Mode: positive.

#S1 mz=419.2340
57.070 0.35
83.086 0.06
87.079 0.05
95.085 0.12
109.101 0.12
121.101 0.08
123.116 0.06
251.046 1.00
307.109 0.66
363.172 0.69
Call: Tentatively CC(C)(C)c1ccc(OP(=O)(O)Oc2ccccc2C(C)(C)C)c(C(C)(C)C)c1 or a related isomer (C24H35O4P, [M+H]+). Class: Organic phosphoric acids and derivatives. Estimated probability 0.50. Retention 457 s.
Assigned peaks: 363.172: C20H28O4P+ | 307.109: C16H20O4P+ | 251.046: C12H12O4P+ | 123.116: C9H15+ | 121.101: C9H13+ | 109.101: C8H13+ | 95.085: C7H11+ | 87.079: C5H11O+ | 83.086: C6H11+ | 57.070: C4H9+
Candidates for C24H35O4P [M+H]+, with the chance of each: CC(C)(C)c1ccc(OP(=O)(O)Oc2ccccc2C(C)(C)C)c(C(C)(C)C)c1, p=0.22 | CC(C)(C)c1ccc(OP(=O)(O)Oc2ccc(C(C)(C)C)cc2C(C)(C)C)cc1 (in silico), p=0.05 | none of these, p=0.73

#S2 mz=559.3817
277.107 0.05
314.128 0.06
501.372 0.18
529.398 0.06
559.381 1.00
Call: Composition C28H56NaO9+; not identified further. Another ion of the same compound would help confirm this. Retention 470 s.

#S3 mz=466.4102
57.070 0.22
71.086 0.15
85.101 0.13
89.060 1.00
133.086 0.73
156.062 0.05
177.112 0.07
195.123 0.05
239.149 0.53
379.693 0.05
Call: Tentatively CCCCCCCCCCCCCCCOCCOCCOCCOCCOCCO or a related isomer (C25H52O6, [M+NH4]+). Class: Organooxygen compounds. Estimated probability 0.57. Retention 497 s.
Assigned peaks: 239.149: C10H23O6+ | 195.123: C8H19O5+ | 85.101: C6H13+ | 71.086: C5H11+ | 57.070: C4H9+
Candidates for C25H52O6 [M+NH4]+, with the chance of each: CCCCCCCCCCCCCCCOCCOCCOCCOCCOCCO, p=0.57 | none of these, p=0.43

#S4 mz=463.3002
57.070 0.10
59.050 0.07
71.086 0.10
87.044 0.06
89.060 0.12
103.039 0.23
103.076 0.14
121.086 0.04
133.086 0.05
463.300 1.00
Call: Fragments with one fitting formula: 133.086 C6H13O3+, 121.086 C5H13O3+, 103.076 C5H11O2+, 103.039 C4H7O3+, 89.060 C4H9O2+, 87.044 C4H7O2+, 71.086 C5H11+, 59.050 C3H7O+, 57.070 C4H9+. Candidate ion formulas, none certain: C22H43N2O8+, score 0.21. Retention 494 s.

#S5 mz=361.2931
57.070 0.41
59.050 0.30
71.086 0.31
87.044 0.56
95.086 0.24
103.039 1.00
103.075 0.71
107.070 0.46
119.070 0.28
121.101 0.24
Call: Fragments with one fitting formula: 121.101 C9H13+, 119.070 C5H11O3+, 107.070 C4H11O3+, 103.075 C5H11O2+, 103.039 C4H7O3+, 95.086 C7H11+, 87.044 C4H7O2+, 71.086 C5H11+, 59.050 C3H7O+, 57.070 C4H9+. Retention 476 s.

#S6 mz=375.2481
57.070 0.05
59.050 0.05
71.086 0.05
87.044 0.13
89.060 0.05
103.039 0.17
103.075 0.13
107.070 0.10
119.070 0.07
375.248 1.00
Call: Fragments with one fitting formula: 119.070 C5H11O3+, 107.070 C4H11O3+, 103.075 C5H11O2+, 103.039 C4H7O3+, 89.060 C4H9O2+, 87.044 C4H7O2+, 71.086 C5H11+, 57.070 C4H9+. Retention 496 s.

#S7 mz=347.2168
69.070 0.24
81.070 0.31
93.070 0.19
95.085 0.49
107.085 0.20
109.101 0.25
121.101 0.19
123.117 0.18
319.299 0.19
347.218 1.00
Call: Fragments with one fitting formula: 123.117 C9H15+, 121.101 C9H13+, 109.101 C8H13+, 107.085 C8H11+, 95.085 C7H11+, 93.070 C7H9+, 81.070 C6H9+, 69.070 C5H9+. Candidate ion formulas, none certain: C16H31N2O6+, score 0.26. Retention 455 s.

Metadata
Source given for the study: environmental samples
Acquired on: Q Exactive
Method: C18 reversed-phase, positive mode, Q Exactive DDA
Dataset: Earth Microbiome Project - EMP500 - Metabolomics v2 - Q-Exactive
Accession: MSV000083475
